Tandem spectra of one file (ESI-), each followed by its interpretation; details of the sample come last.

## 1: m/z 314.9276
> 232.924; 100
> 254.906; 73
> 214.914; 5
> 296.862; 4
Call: Likely inorganic or metal-containing ion. Confidence 0.80. Elutes at 6.2 min. Collision energy 30.

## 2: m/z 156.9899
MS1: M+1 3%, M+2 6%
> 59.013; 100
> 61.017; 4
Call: Mass differences fit H3PO4 to 59.013. No formula scored well. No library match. Elutes at 6.2 min. Collision energy 30.

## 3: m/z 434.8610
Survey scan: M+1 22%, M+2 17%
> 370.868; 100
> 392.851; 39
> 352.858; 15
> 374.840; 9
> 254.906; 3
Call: Likely inorganic or metal-containing ion. Confidence 0.80. Elutes at 6.2 min. Collision energy 30.

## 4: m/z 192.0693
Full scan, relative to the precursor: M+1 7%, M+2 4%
> 192.069; 100 [precursor]
> 79.956; 2
> 106.980; 1 [C2H3O3S- (loss of C5H11N)]
Call: Ion C7H14NO3S-, likely [M-H]- of C7H15NO3S; structure open. Confidence 0.81. Elutes at 6.2 min. Collision energy 30.

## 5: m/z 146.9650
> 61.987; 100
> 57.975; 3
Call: Likely inorganic or metal-containing ion. Confidence 0.65. Elutes at 6.2 min. Collision energy 30.

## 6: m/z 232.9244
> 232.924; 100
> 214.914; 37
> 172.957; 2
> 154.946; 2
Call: Likely inorganic or metal-containing ion. Confidence 0.80. Elutes at 6.2 min. Collision energy 30.

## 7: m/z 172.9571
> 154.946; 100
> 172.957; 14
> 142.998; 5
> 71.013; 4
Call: Likely inorganic or metal-containing ion. Confidence 0.80. Elutes at 6.2 min. Collision energy 30.

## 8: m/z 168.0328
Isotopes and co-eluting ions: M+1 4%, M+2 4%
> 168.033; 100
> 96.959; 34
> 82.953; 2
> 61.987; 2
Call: Likely inorganic or metal-containing ion. Confidence 0.80. Elutes at 6.2 min. Collision energy 30.

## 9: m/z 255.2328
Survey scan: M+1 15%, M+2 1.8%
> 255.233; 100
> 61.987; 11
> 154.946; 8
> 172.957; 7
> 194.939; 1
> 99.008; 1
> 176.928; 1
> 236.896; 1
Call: Composition C16H31O2-; not identified further. This scan alone may not settle the call. Elutes at 6.2 min. Collision energy 30.

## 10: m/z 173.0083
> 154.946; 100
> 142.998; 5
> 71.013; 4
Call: Ion formula probably C6H5O6-. The call may need more than this one scan. Much of the strong signal is not assigned to this ion. The spectrum may be mixed. Elutes at 6.2 min. Collision energy 30.

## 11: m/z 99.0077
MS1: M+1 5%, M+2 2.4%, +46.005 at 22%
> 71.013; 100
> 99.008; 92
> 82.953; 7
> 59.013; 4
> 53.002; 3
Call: Mass differences fit CO to 71.013. No formula scored well. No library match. Elutes at 6.2 min. Collision energy 30.

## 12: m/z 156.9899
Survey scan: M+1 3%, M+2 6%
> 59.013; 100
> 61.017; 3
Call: Mass differences fit H3PO4 to 59.013. No formula scored well. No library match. Elutes at 6.2 min. Collision energy 30.

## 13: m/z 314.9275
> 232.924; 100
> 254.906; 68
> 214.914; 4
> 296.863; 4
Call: Likely inorganic or metal-containing ion. Confidence 0.80. Elutes at 6.2 min. Collision energy 30.

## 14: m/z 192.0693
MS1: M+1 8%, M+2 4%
> 192.069; 100 [precursor]
> 79.956; 2
> 113.023; 1 [C5H5O3- (loss of C2H9NS)]
> 106.980; 1 [C2H3O3S- (loss of C5H11N)]
Call: Ion C7H14NO3S-, likely [M-H]- of C7H15NO3S; structure open. Confidence 0.74. Elutes at 6.2 min. Collision energy 30.

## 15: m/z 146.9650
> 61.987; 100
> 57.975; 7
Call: Likely inorganic or metal-containing ion. Confidence 0.65. Elutes at 6.2 min. Collision energy 30.

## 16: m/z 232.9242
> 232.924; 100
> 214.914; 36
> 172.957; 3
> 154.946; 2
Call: Likely inorganic or metal-containing ion. Confidence 0.80. Elutes at 6.2 min. Collision energy 30.

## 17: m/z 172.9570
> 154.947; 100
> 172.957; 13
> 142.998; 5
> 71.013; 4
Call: Likely inorganic or metal-containing ion. Confidence 0.80. Elutes at 6.2 min. Collision energy 30.

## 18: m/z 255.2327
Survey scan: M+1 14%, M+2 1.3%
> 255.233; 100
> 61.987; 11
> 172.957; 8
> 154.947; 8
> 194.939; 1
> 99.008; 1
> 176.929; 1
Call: Composition C16H31O2-; not identified further. This scan alone may not settle the call. Elutes at 6.3 min. Collision energy 30.

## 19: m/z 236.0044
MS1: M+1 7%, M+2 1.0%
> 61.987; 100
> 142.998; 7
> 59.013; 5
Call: Candidate ion formulas, none certain: C6H6NO9- (83% of fragment height); C7H10NO4S2- (83% of fragment height). If C6H6NO9-: peaks explained: 142.998 C5H3O5-, 59.013 C2H3O2-. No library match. Elutes at 6.3 min. Collision energy 30.

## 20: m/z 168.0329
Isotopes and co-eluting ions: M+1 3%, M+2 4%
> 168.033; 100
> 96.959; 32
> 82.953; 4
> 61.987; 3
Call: Likely inorganic or metal-containing ion. Confidence 0.80. Elutes at 6.3 min. Collision energy 30.

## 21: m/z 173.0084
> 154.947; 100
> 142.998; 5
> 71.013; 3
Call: Ion formula probably C6H5O6-. The call may need more than this one scan. Much of the strong signal is not assigned to this ion. The spectrum may be mixed. Elutes at 6.3 min. Collision energy 30.

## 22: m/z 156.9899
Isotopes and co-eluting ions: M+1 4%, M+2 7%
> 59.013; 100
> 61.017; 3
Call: Mass differences fit H3PO4 to 59.013. No formula scored well. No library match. Elutes at 6.3 min. Collision energy 30.

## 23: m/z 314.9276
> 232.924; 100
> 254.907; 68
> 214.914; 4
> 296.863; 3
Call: Likely inorganic or metal-containing ion. Confidence 0.80. Elutes at 6.3 min. Collision energy 30.

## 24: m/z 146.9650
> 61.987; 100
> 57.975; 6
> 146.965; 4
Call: Likely inorganic or metal-containing ion. Confidence 0.65. Elutes at 6.3 min. Collision energy 30.

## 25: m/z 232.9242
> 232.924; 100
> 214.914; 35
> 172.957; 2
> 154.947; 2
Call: Likely inorganic or metal-containing ion. Confidence 0.80. Elutes at 6.3 min. Collision energy 30.

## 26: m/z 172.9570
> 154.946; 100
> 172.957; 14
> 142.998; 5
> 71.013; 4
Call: Likely inorganic or metal-containing ion. Confidence 0.80. Elutes at 6.3 min. Collision energy 30.

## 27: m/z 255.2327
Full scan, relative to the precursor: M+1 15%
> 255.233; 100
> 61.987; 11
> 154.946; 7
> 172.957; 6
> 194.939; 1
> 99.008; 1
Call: Composition C16H31O2-; not identified further. This scan alone may not settle the call. Elutes at 6.3 min. Collision energy 30.

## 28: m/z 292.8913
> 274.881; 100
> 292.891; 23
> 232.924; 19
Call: Likely inorganic or metal-containing ion. This scan alone may not settle the call. Confidence 0.78. Elutes at 6.3 min. Collision energy 30.

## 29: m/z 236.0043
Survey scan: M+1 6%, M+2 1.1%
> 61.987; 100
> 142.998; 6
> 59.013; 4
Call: Candidate ion formulas, none certain: C6H6NO9- (83% of fragment height); C7H10NO4S2- (83% of fragment height). If C6H6NO9-: fragment formulas: 142.998 C5H3O5-, 59.013 C2H3O2-. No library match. Elutes at 6.3 min. Collision energy 30.

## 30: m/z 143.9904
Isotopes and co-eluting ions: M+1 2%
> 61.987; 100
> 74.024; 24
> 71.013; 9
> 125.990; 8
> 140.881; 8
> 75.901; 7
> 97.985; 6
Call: No formula scored well. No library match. Elutes at 6.3 min. Collision energy 30.

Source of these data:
Organism or sample type: Mus musculus
Instrument: Thermo Q Exactive HF-X Orbitrap
Method: HILIC negative mode
Genotype: wild type
Extract: acetonitrile/methanol/water 4/4/2
Material: Liver
Treatment: fed (control)
Title: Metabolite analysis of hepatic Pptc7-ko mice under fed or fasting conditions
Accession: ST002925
